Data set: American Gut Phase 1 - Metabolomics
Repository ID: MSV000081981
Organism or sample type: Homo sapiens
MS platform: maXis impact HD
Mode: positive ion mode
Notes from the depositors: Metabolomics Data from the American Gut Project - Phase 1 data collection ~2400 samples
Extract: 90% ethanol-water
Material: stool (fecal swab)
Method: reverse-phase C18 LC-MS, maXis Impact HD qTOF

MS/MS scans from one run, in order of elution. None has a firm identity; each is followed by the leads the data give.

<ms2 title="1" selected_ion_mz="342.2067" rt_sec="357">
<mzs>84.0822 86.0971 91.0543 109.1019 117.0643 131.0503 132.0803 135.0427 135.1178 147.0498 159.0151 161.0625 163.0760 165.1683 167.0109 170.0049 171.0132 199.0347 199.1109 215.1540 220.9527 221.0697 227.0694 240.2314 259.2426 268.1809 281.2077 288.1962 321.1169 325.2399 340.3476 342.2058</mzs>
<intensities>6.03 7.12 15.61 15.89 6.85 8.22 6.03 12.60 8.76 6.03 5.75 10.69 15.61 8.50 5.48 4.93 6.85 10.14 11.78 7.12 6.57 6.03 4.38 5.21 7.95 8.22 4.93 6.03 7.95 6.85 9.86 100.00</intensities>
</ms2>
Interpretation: Composition C21H28NO3+; not identified further.

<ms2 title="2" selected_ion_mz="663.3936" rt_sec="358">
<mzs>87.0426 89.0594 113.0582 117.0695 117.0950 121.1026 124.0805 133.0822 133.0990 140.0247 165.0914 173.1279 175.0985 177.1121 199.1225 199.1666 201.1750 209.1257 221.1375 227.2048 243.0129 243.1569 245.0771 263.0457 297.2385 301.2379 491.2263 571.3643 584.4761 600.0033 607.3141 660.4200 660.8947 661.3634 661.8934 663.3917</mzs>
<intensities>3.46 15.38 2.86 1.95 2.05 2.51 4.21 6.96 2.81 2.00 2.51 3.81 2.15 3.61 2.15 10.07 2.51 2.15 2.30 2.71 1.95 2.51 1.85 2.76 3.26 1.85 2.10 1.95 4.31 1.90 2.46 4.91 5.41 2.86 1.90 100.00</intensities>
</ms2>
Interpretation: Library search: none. Formula: undetermined. Fragments with one fitting formula: 117.0695 C9H9+, 89.0594 C4H9O2+. Often a marker: 89.0594 (polyethylene glycol unit); isomers are possible.

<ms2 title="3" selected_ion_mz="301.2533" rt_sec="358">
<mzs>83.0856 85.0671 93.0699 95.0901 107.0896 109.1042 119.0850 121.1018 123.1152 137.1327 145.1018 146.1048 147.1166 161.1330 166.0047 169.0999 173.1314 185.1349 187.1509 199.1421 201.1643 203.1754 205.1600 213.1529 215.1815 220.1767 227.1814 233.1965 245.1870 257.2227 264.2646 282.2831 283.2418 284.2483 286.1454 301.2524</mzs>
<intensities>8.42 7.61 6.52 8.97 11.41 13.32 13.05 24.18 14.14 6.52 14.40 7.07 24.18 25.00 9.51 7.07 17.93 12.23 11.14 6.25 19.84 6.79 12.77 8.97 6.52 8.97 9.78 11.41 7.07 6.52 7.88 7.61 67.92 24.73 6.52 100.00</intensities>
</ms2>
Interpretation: Composition C21H33O+; not identified further.

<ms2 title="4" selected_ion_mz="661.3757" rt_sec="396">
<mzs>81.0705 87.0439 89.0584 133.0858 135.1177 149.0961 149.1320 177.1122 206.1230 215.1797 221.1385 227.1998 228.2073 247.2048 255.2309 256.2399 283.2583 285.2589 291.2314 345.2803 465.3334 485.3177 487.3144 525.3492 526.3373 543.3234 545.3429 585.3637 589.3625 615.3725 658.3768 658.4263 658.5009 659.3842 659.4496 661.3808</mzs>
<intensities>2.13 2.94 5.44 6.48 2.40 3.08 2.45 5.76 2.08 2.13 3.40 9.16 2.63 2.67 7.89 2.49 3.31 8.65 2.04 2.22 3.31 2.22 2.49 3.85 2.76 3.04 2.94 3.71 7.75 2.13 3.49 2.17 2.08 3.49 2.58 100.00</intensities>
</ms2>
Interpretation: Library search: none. Formula: undetermined. Precursor loses CH2O2 to 615.3725. Fragments with one fitting formula: 149.1320 C11H17+, 135.1177 C10H15+, 87.0439 C4H7O2+, 81.0705 C6H9+.

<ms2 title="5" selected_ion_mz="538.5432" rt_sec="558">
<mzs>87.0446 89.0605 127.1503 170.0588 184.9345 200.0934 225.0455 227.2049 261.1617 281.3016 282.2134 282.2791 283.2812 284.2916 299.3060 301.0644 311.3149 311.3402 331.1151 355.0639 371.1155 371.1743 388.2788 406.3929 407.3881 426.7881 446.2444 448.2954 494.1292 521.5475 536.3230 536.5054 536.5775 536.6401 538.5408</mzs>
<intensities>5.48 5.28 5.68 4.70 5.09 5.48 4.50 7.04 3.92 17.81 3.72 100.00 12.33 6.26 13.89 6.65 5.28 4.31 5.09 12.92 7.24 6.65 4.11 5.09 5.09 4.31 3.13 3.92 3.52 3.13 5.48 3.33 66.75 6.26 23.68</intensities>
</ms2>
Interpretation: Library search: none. Formula: undetermined. Fragments with one fitting formula: 89.0605 C4H9O2+, 87.0446 C4H7O2+.
